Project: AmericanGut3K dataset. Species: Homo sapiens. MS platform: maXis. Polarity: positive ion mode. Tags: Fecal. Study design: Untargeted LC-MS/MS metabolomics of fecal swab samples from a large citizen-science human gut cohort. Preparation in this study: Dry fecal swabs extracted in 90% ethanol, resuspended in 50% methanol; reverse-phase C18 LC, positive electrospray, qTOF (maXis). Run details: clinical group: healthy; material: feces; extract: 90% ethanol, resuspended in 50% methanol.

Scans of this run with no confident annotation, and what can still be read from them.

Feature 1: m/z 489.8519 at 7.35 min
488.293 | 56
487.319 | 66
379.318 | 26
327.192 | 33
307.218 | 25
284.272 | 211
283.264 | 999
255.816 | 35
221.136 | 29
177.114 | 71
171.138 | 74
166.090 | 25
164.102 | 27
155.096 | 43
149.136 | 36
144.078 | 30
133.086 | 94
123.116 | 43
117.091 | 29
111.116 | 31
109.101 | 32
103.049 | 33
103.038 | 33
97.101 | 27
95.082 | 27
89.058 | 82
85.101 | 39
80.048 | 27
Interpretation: Small ions: 171.138 C10H19O2+.

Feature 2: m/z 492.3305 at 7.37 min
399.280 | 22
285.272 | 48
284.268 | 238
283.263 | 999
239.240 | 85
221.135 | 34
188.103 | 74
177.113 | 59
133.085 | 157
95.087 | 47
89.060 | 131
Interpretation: Best ion formula, uncertain: C28H46NO6+. A better scan would help confirm this. Confidence 0.75.
Fragment ions: 283.263 C18H35O2+

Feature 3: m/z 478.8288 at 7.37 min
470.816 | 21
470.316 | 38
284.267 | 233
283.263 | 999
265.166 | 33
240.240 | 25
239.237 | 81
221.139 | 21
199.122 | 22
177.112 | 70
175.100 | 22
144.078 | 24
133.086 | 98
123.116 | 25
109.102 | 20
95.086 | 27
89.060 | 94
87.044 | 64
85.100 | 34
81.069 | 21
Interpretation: Small ions: 89.060 C4H9O2+, 87.044 C4H7O2+.

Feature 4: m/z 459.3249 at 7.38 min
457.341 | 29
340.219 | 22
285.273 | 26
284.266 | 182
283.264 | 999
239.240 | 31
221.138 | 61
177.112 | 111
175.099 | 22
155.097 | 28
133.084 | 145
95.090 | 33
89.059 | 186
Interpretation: Best ion formula, uncertain: C27H43N2O4+. A better scan would help confirm this. Confidence 0.70.
Fragment ions: 283.264 C18H35O2+ (loss of C9H8N2O2)

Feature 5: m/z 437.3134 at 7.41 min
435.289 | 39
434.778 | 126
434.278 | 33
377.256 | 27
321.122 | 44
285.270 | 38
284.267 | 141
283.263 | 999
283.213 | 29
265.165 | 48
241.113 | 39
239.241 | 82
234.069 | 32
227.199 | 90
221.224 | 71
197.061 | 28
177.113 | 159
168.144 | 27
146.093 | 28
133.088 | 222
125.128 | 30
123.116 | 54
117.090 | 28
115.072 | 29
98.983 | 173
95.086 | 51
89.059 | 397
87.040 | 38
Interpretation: Small ions: 95.086 C7H11+, 89.059 C4H9O2+.

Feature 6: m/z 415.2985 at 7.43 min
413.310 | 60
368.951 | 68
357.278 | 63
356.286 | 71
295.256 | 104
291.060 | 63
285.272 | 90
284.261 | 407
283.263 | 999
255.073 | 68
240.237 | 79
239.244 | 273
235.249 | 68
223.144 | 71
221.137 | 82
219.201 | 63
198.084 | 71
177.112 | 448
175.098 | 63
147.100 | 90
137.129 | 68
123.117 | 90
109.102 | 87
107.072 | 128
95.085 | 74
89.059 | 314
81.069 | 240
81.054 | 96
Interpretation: Small ions: 123.117 C9H15+, 109.102 C8H13+, 95.085 C7H11+, 89.059 C4H9O2+, 81.069 C6H9+.

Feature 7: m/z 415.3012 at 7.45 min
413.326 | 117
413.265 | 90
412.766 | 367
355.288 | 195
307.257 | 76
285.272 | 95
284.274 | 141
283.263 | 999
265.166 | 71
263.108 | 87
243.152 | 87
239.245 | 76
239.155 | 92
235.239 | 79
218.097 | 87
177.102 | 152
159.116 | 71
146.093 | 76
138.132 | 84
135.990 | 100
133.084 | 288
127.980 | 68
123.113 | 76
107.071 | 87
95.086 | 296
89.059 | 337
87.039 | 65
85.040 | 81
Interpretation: Small ions: 159.116 C12H15+, 107.071 C4H11O3+, 95.086 C7H11+, 89.059 C4H9O2+, 85.040 C3H5N2O+.

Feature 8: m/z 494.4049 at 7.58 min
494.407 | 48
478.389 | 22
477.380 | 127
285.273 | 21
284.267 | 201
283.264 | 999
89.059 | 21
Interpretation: Ion formula C26H56NO7+; adduct and structure open. Much of the strong signal is not assigned to this ion.

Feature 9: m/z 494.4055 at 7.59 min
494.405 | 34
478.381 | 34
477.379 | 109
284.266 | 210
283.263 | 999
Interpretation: Ion formula C26H56NO7+; adduct and structure open. Much of the strong signal is not assigned to this ion.

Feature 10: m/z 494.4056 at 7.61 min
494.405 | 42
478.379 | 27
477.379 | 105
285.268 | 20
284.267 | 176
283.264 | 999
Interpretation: Ion formula C26H56NO7+; adduct and structure open. Much of the strong signal is not assigned to this ion.

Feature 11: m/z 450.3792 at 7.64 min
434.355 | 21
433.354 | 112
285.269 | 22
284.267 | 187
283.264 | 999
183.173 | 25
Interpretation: Ion formula C24H52NO6+; adduct and structure open. Much of the strong signal is not assigned to this ion.

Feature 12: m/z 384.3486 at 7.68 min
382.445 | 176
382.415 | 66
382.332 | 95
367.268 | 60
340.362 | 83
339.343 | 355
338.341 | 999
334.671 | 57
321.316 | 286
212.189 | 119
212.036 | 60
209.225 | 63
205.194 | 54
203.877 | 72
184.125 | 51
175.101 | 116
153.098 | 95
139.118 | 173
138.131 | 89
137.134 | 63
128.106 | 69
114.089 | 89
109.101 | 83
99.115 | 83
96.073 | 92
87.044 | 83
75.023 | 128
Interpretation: Best ion formula, uncertain: C23H46NO3+. Confidence 0.80.
Fragment ions: 338.341 C22H44NO+ (loss of CH2O2) | 321.316 C22H41O+ (loss of CH5NO2) | 209.225 C15H29+ (loss of C8H17NO3) | 205.194 C15H25+ (loss of C8H21NO3) | 128.106 C7H14NO+ | 109.101 C8H13+ | 87.044 C4H7O2+

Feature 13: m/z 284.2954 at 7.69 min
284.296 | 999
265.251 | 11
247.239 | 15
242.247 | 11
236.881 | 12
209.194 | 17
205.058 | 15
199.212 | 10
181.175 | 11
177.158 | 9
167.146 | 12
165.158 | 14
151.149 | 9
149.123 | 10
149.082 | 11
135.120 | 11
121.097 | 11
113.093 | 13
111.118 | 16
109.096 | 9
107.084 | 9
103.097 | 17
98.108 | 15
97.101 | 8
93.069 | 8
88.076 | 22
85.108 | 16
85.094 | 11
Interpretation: Best ion formula, uncertain: C18H38NO+.

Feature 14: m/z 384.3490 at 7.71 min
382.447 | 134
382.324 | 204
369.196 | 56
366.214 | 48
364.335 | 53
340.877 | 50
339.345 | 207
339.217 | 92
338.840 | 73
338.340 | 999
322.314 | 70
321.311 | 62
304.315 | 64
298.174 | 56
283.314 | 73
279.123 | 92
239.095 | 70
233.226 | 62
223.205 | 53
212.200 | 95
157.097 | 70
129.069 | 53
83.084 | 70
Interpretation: Ion formula C23H46NO3+; adduct and structure open. A better scan would help confirm this. Confidence 0.96.
Fragment ions: 338.340 C22H44NO+ (loss of CH2O2) | 223.205 C15H27O+ (loss of C8H19NO2) | 212.200 C13H26NO+ (loss of C10H20O2) | 129.069 C10H9+

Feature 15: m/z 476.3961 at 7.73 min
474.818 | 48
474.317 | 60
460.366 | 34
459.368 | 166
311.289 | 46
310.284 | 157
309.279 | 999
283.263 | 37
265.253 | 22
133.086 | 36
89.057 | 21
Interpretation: Ion formula C26H54NO6+; adduct and structure open. Much of the strong signal is not assigned to this ion.

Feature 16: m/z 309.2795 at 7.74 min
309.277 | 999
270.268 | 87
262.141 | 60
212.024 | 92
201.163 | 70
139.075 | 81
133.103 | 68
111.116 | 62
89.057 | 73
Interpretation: Best ion formula, uncertain: C20H37O2+. A better scan would help confirm this.

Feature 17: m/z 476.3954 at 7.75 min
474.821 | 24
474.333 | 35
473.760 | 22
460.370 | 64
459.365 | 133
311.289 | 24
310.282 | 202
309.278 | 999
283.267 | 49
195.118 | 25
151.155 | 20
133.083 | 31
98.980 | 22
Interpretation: Best ion formula, uncertain: C26H54NO6+. A better scan would help confirm this. Much of the strong signal is not assigned to this ion.

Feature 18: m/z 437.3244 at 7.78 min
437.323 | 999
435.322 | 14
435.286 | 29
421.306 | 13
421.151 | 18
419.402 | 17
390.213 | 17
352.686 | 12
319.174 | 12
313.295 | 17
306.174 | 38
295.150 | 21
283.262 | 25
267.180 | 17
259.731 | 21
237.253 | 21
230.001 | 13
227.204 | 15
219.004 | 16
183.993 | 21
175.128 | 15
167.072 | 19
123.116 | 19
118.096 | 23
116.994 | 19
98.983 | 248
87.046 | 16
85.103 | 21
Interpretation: Best ion formula, uncertain: C24H46NaO5+. Another ion of the same compound would help confirm this. Confidence 0.69.
Fragment ions: 437.323 precursor | 295.150 C14H24NaO5+ (loss of C10H22) | 283.262 C18H35O2+ (loss of C6H11NaO3) | 123.116 C9H15+

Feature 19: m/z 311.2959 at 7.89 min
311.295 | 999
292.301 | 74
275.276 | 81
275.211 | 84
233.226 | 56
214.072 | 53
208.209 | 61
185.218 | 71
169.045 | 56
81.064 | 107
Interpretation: Best ion formula, uncertain: C20H39O2+. A better scan would help confirm this.
